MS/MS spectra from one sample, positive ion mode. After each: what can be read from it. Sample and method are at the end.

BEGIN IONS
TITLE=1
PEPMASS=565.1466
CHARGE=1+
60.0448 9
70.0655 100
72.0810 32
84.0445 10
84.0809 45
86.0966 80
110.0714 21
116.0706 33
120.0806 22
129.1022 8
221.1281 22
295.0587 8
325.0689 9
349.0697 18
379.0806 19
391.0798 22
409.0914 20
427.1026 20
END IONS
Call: By mass alone: 120.0806 C8H10N+, 116.0706 C5H10NO2+, 86.0966 C5H12N+, 84.0809 C5H10N+, 84.0445 C4H6NO+, 72.0810 C4H10N+, 70.0655 C4H8N+, 60.0448 C2H6NO+. Commonly read as 120.0806 (phenylalanine immonium), 86.0966 (leucine or isoleucine immonium), 84.0809 (lysine or pipecolate immonium), though other structures fit. Retention time: 134 s.

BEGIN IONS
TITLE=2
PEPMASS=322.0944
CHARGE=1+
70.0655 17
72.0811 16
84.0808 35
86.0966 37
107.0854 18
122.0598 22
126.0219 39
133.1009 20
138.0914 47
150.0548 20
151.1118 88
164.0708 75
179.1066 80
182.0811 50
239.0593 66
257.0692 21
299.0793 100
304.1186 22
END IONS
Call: By mass alone: 107.0854 C8H11+, 86.0966 C5H12N+, 84.0808 C5H10N+, 72.0811 C4H10N+, 70.0655 C4H8N+. Commonly read as 86.0966 (leucine or isoleucine immonium), 84.0808 (lysine or pipecolate immonium), 70.0655 (proline immonium), though other structures fit. Retention time: 137 s.

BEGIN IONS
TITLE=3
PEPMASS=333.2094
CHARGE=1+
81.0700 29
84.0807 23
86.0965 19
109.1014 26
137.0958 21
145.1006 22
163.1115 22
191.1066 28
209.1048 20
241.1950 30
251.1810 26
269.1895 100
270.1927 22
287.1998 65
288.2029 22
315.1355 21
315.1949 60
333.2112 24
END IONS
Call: By mass alone: 145.1006 C11H13+, 109.1014 C8H13+, 86.0965 C5H12N+, 84.0807 C5H10N+, 81.0700 C6H9+. Commonly read as 86.0965 (leucine or isoleucine immonium), 84.0807 (lysine or pipecolate immonium), though other structures fit. Retention time: 159 s.

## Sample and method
Organism: Mus musculus
Instrument: Q Exactive
Preparation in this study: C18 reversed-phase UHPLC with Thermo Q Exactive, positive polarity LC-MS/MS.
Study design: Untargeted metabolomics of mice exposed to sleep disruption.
Treatment: sleep disruption (group not specified)
Method: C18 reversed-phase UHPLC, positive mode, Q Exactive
Strain: C57BL/6N
Project: ONR MouseStudy
Accession: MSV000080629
